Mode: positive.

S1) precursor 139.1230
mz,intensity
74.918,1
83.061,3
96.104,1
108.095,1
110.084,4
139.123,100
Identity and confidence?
Composition C8H15N2+; not identified further. Confidence 0.97. It comes off at 1 s. CE 30.
Annotated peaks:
83.061 C4H7N2+ loss of C4H8
139.123 C8H15N2+ (precursor)
Possible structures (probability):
0.30 C4mim, CCCCn1cc[n+](C)c1 as [M]+
0.04 5-butan-2-yl-2,3-dihydropyrazine, CCC(C)C1=NCCN=C1 as [M+H]+
0.66 not listed

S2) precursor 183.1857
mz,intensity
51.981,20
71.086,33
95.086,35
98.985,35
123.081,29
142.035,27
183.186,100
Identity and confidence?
Tentative composition C11H23N2+. This scan alone may not settle the call. The spectrum may be mixed. It comes off at 5 s. CE 30.

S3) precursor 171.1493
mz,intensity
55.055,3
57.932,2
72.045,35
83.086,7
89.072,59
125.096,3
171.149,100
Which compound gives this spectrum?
C9H19N2O+; most likely C9H18N2O as [M+H]+. No structure assigned. Confidence 0.90. It comes off at 9 s. CE 30.
Annotated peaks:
55.055 C4H7+
72.045 C3H6NO+ loss of C6H13N
83.086 C6H11+ loss of C3H8N2O
89.072 C3H9N2O+ loss of C6H10
125.096 C8H13O+ loss of CH6N2
171.149 C9H19N2O+ (precursor)
Possible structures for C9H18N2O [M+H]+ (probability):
0.28 3-Cyclohexyl-1,1-dimethylurea, CN(C)C(=O)NC1CCCCC1
0.72 not listed

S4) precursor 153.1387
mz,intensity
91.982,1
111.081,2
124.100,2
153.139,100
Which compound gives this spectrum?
Composition C9H17N2+; not identified further. This scan alone may not settle the call. It comes off at 10 s. CE 30.

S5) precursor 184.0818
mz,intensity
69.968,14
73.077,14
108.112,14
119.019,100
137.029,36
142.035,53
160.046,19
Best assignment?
Reads as magnesium adduct ion (MgC7H14NO3+). Confidence 0.67. It comes off at 10 s. CE 30.

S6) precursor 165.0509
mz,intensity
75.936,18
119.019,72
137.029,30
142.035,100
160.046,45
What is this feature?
Reads as magnesium adduct ion (MgC6H9N2O2+). Confidence 0.76. It comes off at 11 s. CE 30.

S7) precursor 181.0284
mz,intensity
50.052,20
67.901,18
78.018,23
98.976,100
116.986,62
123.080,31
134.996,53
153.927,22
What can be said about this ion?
Likely inorganic or metal-containing ion. Confidence 0.80. The spectrum may be mixed. It comes off at 11 s. CE 30.

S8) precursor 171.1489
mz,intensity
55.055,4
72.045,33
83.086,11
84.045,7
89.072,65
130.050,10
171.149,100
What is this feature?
Tentatively 3-Cyclohexyl-1,1-dimethylurea, CN(C)C(=O)NC1CCCCC1 or a related isomer (C9H18N2O, [M+H]+). Confidence 0.57. It comes off at 23 s. CE 30.
Annotated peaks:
55.055 C4H7+
72.045 C3H6NO+ loss of C6H13N
83.086 C6H11+ loss of C3H8N2O
84.045 C4H6NO+ loss of C5H13N
89.072 C3H9N2O+ loss of C6H10
171.149 C9H19N2O+ (precursor)
Possible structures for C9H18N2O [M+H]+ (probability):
0.44 3-Cyclohexyl-1,1-dimethylurea, CN(C)C(=O)NC1CCCCC1
0.56 not listed

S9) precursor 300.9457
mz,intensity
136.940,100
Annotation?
Reads as salt cluster ion (C6H9O6Na2K2+). Confidence 0.97. It comes off at 25 s. CE 30.

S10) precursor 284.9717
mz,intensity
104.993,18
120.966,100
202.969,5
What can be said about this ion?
Likely inorganic or metal-containing ion. Confidence 0.80. It comes off at 25 s. CE 30.

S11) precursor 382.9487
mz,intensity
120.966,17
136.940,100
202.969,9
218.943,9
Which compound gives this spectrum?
Likely inorganic or metal-containing ion. Confidence 0.80. It comes off at 25 s. CE 30.

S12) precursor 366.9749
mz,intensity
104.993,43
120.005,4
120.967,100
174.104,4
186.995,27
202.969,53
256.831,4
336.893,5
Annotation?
Reads as salt cluster ion (C6H12O10PNa4+). Confidence 0.93. It comes off at 25 s. CE 30.

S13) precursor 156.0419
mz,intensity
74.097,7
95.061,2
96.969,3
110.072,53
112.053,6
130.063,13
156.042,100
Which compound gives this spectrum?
Mass differences fit CO2 to 112.053. It comes off at 25 s. CE 30.

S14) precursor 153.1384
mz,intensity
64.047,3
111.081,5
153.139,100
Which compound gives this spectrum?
Tentative composition C9H17N2+. This scan alone may not settle the call. It comes off at 25 s. CE 30.

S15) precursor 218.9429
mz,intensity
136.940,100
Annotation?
Reads as salt cluster ion (C2H6O6PNaK+). Confidence 0.97. It comes off at 26 s. CE 30.

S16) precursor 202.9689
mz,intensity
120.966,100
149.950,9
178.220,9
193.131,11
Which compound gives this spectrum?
Likely inorganic or metal-containing ion. Confidence 0.65. It comes off at 26 s. CE 30.

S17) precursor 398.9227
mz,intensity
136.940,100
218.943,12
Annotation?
Likely inorganic or metal-containing ion. Confidence 0.80. It comes off at 26 s. CE 30.

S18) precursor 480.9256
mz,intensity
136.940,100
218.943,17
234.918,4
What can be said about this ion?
Likely inorganic or metal-containing ion. Confidence 0.80. It comes off at 26 s. CE 30.

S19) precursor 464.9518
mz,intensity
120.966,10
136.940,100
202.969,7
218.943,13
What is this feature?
Likely inorganic or metal-containing ion. Confidence 0.80. It comes off at 26 s. CE 30.

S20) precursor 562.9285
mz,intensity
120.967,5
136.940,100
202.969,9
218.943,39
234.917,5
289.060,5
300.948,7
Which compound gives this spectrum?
Likely inorganic or metal-containing ion. Confidence 0.80. It comes off at 27 s. CE 30.

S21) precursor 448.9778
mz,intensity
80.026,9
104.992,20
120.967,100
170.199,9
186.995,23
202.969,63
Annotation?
Likely inorganic or metal-containing ion. Confidence 0.80. It comes off at 27 s. CE 30.

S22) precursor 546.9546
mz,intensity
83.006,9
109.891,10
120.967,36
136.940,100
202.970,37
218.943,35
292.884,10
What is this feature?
Likely inorganic or metal-containing ion. Confidence 0.80. It comes off at 27 s. CE 30.

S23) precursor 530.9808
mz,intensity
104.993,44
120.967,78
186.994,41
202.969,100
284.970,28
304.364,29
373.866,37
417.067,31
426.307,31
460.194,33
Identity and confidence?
Likely inorganic or metal-containing ion. Confidence 0.80. It comes off at 28 s. CE 30.

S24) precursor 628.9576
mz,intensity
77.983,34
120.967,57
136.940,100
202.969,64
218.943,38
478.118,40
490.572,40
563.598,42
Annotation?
Likely inorganic or metal-containing ion. Confidence 0.65. It comes off at 29 s. CE 30.

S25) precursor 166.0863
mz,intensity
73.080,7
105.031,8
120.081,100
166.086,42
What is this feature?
C9H12NO2+; most likely C9H11NO2 as [M+H]+. No structure assigned. Confidence 0.77. It comes off at 30 s. CE 30.
Annotated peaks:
120.081 C8H10N+ loss of CH2O2
166.086 C9H12NO2+ (precursor)
Possible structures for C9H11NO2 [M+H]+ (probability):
0.11 Phenylalanine, NC(Cc1ccccc1)C(=O)O
0.89 not listed

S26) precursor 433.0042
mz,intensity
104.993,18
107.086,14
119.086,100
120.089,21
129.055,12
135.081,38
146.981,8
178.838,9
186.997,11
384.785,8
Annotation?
Reads as salt cluster ion (C10H15O10Na6+). This scan alone may not settle the call. Confidence 0.85. The spectrum may be mixed. It comes off at 30 s. CE 30.

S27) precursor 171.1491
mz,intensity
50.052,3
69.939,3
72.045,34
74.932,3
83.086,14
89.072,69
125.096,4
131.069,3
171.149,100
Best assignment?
C9H19N2O+; most likely C9H18N2O as [M+H]+. No structure assigned. Confidence 0.89. It comes off at 31 s. CE 30.
Annotated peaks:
72.045 C3H6NO+ loss of C6H13N
83.086 C6H11+ loss of C3H8N2O
89.072 C3H9N2O+ loss of C6H10
125.096 C8H13O+ loss of CH6N2
171.149 C9H19N2O+ (precursor)
Possible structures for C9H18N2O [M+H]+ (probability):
0.28 3-Cyclohexyl-1,1-dimethylurea, CN(C)C(=O)NC1CCCCC1
0.72 not listed

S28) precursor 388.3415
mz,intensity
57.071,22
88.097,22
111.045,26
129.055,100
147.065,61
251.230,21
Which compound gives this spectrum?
Likely Di(2-ethylhexyl) adipate, CCCCC(CC)COC(=O)CCCCC(=O)OCC(CC)CCCC (C22H42O4, [M+NH4]+). Likely class: Fatty Acyls. Confidence 0.90. It comes off at 33 s. CE 30.
Annotated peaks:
57.071 C4H9+ (*CCCC)
111.045 C6H7O2+
129.055 C6H9O3+
Possible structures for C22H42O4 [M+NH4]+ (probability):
0.90 Di(2-ethylhexyl) adipate, CCCCC(CC)COC(=O)CCCCC(=O)OCC(CC)CCCC
0.10 not listed

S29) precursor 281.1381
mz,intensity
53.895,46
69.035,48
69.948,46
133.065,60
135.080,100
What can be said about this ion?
Tentative composition C15H21O5+. Confidence 0.82. The spectrum may be mixed. It comes off at 33 s. CE 30.
Annotated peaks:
69.035 C4H5O+
133.065 C9H9O+
135.080 C9H11O+

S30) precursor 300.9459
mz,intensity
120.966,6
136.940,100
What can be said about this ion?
Likely inorganic or metal-containing ion. Confidence 0.65. It comes off at 34 s. CE 30.

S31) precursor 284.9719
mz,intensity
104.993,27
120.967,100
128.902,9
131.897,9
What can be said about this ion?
Likely inorganic or metal-containing ion. Confidence 0.65. It comes off at 34 s. CE 30.

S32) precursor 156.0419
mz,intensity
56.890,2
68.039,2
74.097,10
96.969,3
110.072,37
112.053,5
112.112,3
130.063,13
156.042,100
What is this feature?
Mass differences fit CO2 to 112.053. It comes off at 34 s. CE 30.

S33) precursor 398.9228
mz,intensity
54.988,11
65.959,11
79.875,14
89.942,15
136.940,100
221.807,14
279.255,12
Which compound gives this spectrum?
Likely inorganic or metal-containing ion. Confidence 0.65. It comes off at 35 s. CE 30.

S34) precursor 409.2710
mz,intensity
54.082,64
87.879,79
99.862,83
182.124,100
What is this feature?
Composition C22H42KO4+; not identified further. This ion alone may not settle the call. Some main peaks are unassigned, so the spectrum may be mixed. It comes off at 37 s. CE 30.

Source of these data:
Organism: Homo sapiens
Instrument: Thermo Q Exactive Orbitrap
Method: reversed-phase C18, positive mode
Extract: methanol
Material: whole blood
Clinical group: healthy control
Sample metadata: chromatography: Reversed phase; Phenomenex Kinetex C18 (30 x 2.1mm,1.7um); sample source: Whole blood
Data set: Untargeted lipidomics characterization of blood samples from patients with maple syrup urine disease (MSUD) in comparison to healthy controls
